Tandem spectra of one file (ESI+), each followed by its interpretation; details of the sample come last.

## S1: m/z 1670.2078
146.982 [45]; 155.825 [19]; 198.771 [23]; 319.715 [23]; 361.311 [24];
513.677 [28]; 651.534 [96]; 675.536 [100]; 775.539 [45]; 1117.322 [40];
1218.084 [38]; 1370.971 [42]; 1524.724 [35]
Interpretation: Ion formula C94H172N2NaO16P2+; adduct and structure open. This ion alone may not settle the call. Much of the strong signal is not assigned to this ion. RT 12.1 min. CE 27.5.

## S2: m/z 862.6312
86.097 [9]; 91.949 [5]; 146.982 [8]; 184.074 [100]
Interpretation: Likely formula C50H88NO8P ([M+H]+, ion C50H89NO8P+). (p = 0.89). RT 12.1 min. CE 27.5.
Peaks:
  86.097 = C5H12N+
  184.074 = C5H15NO4P+

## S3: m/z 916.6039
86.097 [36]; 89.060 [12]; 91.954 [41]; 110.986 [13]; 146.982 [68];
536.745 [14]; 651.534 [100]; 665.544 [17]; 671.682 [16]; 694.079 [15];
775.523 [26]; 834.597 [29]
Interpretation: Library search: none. No formula scored well. Fragments with one fitting formula: 89.060 C4H9O2+, 86.097 C5H12N+. RT 12.1 min. CE 27.5.

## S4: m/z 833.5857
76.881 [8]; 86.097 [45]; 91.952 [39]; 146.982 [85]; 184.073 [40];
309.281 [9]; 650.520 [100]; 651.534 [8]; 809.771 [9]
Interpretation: Likely the lipid PC 38:4 (C46H84NO8P, [M+Na]+). What was isolated is the M+1 isotope of that ion. (p = 0.76). RT 12.1 min. CE 27.5.

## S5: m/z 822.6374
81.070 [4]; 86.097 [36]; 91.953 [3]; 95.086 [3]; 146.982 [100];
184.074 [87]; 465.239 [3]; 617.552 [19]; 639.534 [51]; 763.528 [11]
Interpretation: Ion formula C48H89NO7P+; adduct and structure open. Class: Glycerophospholipids. A better scan would help confirm this. (p = 0.98) The spectrum may be mixed. RT 12.3 min. CE 27.5.
Peaks:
  86.097 = C5H12N+
  184.074 = C5H15NO4P+
  617.552 = C40H73O4+

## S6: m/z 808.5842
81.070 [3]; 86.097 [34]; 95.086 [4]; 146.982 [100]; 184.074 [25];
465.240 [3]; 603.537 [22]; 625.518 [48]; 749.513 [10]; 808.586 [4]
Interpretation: Likely formula C44H84NO8P ([M+Na]+, ion C44H84NNaO8P+). Class: Glycerophospholipids. (p = 0.72). RT 12.3 min. CE 27.5.
Peaks:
  86.097 = C5H12N+
  95.086 = C7H11+
  146.982 = C2H5NaO4P+
  749.513 = C41H75NaO8P+
  808.586 = C44H84NNaO8P+ precursor

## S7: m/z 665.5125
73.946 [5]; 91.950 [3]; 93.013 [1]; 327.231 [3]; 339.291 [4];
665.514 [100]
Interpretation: Ion formula probably C41H70NaO5+. This ion alone may not settle the call. RT 12.3 min. CE 27.5.

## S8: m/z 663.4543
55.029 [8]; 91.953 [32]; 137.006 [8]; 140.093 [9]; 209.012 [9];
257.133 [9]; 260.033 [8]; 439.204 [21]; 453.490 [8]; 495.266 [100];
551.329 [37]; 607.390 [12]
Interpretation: Likely Tris(2,4-di-tert-butylphenyl)phosphate, CC(C)(C)c1ccc(OP(=O)(Oc2ccc(C(C)(C)C)cc2C(C)(C)C)Oc2ccc(C(C)(C)C)cc2C(C)(C)C)c(C(C)(C)C)c1 or a close isomer (C42H63O4P, [M+H]+). (p = 0.84). RT 12.2 min. CE 27.5.
Peaks:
  439.204 = C26H32O4P+
  495.266 = C30H40O4P+
  551.329 = C34H48O4P+
  607.390 = C38H56O4P+
Structure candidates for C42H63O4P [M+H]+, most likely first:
  Tris(2,4-di-tert-butylphenyl)phosphate, CC(C)(C)c1ccc(OP(=O)(Oc2ccc(C(C)(C)C)cc2C(C)(C)C)Oc2ccc(C(C)(C)C)cc2C(C)(C)C)c(C(C)(C)C)c1 (0.37)
  tris(3,5-ditert-butylphenyl) phosphate, CC(C)(C)c1cc(OP(=O)(Oc2cc(C(C)(C)C)cc(C(C)(C)C)c2)Oc2cc(C(C)(C)C)cc(C(C)(C)C)c2)cc(C(C)(C)C)c1 (0.04)
  none of these (0.59)

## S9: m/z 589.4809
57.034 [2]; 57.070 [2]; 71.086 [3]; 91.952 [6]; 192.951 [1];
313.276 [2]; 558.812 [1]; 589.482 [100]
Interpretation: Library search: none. No formula scored well. Fragments with one fitting formula: 71.086 C5H11+, 57.070 C4H9+, 57.034 C3H5O+. RT 12.3 min. CE 27.5.

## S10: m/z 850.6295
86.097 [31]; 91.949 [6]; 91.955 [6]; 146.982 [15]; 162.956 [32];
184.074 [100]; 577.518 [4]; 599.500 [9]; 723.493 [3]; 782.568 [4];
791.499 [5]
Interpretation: Ion formula probably C49H89NO8P+. The spectrum may be mixed. RT 12.1 min. CE 27.5.
Peaks:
  86.097 = C5H12N+
  184.074 = C5H15NO4P+
  577.518 = C37H69O4+

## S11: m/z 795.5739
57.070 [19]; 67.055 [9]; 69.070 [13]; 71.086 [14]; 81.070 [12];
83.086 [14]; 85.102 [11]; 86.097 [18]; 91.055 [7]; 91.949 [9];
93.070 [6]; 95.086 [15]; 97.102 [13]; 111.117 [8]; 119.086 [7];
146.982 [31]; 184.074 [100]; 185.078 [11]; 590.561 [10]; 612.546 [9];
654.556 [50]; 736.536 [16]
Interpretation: Ion formula probably C45H81NO8P+. Class: Glycerophospholipids. What was isolated is the M+1 isotope of that ion. (p = 0.81). RT 12.2 min. CE 27.5.

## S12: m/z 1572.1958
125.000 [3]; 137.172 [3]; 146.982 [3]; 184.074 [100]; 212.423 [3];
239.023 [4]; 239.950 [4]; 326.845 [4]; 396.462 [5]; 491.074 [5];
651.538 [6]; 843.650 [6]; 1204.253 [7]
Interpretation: Lipid PC 36:2 (C44H84NO8P, [2M+H]+); chains and positions are not fixed. This ion alone may not settle the call. (p = 0.90). RT 12.1 min. CE 27.5.
Peaks:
  184.074 = C5H15NO4P+

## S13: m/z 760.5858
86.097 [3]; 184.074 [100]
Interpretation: Likely formula C42H82NO8P ([M+H]+, ion C42H83NO8P+). Class: Glycerophospholipids. (p = 0.90). RT 12.0 min. CE 27.5.
Peaks:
  184.074 = C5H15NO4P+

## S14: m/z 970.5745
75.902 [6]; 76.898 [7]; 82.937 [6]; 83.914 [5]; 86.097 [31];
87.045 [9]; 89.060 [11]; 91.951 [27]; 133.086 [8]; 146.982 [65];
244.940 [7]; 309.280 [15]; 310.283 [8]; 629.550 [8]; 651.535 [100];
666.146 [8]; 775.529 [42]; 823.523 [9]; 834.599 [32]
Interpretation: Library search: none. No formula scored well. Fragments with one fitting formula: 89.060 C4H9O2+, 87.045 C4H7O2+, 86.097 C5H12N+. RT 12.0 min. CE 27.5.

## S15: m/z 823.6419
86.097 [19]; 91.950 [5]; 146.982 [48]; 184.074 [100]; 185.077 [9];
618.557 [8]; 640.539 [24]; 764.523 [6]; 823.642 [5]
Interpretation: Tentatively the lipid PC O-40:5 (C48H88NO7P, [M+H]+). What was isolated is the M+1 isotope of that ion. (p = 0.68) The spectrum may be mixed. RT 12.1 min. CE 27.5.

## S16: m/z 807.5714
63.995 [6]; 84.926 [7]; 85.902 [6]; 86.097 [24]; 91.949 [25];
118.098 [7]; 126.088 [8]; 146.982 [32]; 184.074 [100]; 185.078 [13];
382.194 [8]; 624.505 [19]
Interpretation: Tentatively the lipid PC 38:6 (C46H80NO8P, [M+H]+). What was isolated is the M+1 isotope of that ion. (p = 0.69). RT 12.2 min. CE 27.5.

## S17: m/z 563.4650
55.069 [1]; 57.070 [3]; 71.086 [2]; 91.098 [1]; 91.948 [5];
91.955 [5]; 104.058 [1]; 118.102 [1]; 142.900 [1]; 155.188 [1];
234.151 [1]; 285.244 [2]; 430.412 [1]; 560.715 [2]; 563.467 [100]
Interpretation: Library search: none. No formula scored well. Fragments with one fitting formula: 71.086 C5H11+, 57.070 C4H9+. RT 12.2 min. CE 27.5.

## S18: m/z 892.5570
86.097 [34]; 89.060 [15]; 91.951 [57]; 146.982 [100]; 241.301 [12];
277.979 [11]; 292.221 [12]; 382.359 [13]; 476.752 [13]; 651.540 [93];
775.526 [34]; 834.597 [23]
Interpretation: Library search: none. No formula scored well. Fragments with one fitting formula: 89.060 C4H9O2+, 86.097 C5H12N+. RT 12.1 min. CE 27.5.

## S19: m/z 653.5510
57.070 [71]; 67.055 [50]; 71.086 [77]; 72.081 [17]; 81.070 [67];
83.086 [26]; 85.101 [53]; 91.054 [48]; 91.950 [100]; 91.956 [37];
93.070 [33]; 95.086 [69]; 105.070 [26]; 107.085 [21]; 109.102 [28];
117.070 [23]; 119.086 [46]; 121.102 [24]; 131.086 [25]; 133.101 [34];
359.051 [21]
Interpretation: Ion formula C43H73O4+; adduct and structure open. Class: Glycerolipids. (p = 0.91). RT 12.2 min. CE 27.5.
Peaks:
  57.070 = C4H9+
  67.055 = C5H7+
  71.086 = C5H11+
  81.070 = C6H9+
  83.086 = C6H11+
  85.101 = C6H13+
  91.054 = C7H7+
  93.070 = C7H9+
  95.086 = C7H11+
  105.070 = C8H9+
  107.085 = C8H11+
  109.102 = C8H13+
  117.070 = C9H9+
  119.086 = C9H11+
  121.102 = C9H13+
  131.086 = C10H11+
  133.101 = C10H13+

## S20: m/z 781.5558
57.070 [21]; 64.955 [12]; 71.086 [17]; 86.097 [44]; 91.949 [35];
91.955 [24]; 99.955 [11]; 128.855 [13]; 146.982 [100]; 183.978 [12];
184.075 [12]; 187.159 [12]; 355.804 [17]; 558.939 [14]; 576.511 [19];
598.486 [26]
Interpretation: Tentatively the lipid PC 34:2 (C42H80NO8P, [M+Na]+). What was isolated is the M+1 isotope of that ion. (p = 0.61). RT 12.2 min. CE 27.5.

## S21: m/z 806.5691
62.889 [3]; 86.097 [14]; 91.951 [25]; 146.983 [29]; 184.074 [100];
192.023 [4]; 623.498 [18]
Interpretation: Ion formula probably C44H82NNaO8P+. Class: Glycerophospholipids. (p = 0.60). RT 12.1 min. CE 27.5.
Peaks:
  86.097 = C5H12N+
  146.983 = C2H5NaO4P+

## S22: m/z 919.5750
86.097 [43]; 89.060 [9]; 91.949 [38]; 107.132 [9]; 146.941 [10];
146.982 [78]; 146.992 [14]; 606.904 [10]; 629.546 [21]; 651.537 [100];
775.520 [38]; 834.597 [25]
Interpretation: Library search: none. No formula scored well. Fragments with one fitting formula: 89.060 C4H9O2+, 86.097 C5H12N+. RT 12.1 min. CE 27.5.

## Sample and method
Organism or sample type: Mus musculus
Mass spectrometer: Thermo Q Exactive Orbitrap
Run details: medium: linoleic acid-enriched diet; material: blood plasma; treatment: vehicle; chromatography: Reversed phase; Thermo Acclaim C30 (150 x 2.1mm,3um); diet: LA; sample source: Plasma
Data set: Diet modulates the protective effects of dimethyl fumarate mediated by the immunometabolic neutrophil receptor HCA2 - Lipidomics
